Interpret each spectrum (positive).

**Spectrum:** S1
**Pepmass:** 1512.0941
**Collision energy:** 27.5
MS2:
m/z: 184.0741 | i: 100.0 | label: C5H15NO4P+
m/z: 146.9822 | i: 13.1
m/z: 571.4744 | i: 5.7
m/z: 695.4647 | i: 4.8
m/z: 754.5416 | i: 4.2
//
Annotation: Probably PC 34:3, C42H78NO8P, as [2M+H]+. Another ion of the same compound would help confirm this. RT = 523 s

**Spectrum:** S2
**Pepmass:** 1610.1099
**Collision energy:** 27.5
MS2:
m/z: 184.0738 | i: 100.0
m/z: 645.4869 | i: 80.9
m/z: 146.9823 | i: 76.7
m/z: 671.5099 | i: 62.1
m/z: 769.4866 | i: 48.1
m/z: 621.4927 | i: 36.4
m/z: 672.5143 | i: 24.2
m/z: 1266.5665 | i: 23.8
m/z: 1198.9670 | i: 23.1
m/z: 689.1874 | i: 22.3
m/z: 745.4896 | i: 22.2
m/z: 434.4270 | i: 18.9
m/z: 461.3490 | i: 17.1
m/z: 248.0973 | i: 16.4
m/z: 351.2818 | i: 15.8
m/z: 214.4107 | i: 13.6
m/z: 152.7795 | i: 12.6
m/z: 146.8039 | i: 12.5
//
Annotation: Ion formula C90H160N2NaO16P2+; adduct and structure open. Another ion of the same compound would help confirm this. Some main peaks are unassigned, so the spectrum may be mixed. RT = 520 s

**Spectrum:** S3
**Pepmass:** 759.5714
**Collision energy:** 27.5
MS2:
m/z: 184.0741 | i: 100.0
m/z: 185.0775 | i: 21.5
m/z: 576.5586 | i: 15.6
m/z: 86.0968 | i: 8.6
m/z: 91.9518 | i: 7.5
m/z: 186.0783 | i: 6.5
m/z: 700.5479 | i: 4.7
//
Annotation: Probably PC 34:2, C42H80NO8P, as [M+H]+. What was isolated is the M+1 isotope of that ion. RT = 521 s

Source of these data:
Source: Mus musculus
Acquired on: Thermo Q Exactive Orbitrap
Study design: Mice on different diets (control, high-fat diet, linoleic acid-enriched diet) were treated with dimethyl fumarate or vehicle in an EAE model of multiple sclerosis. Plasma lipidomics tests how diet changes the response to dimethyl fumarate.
Treatment: vehicle
Medium: linoleic acid-enriched diet
Material: blood plasma
This injection: sample source: Plasma; chromatography: Reversed phase; Thermo Acclaim C30 (150 x 2.1mm,3um)
Data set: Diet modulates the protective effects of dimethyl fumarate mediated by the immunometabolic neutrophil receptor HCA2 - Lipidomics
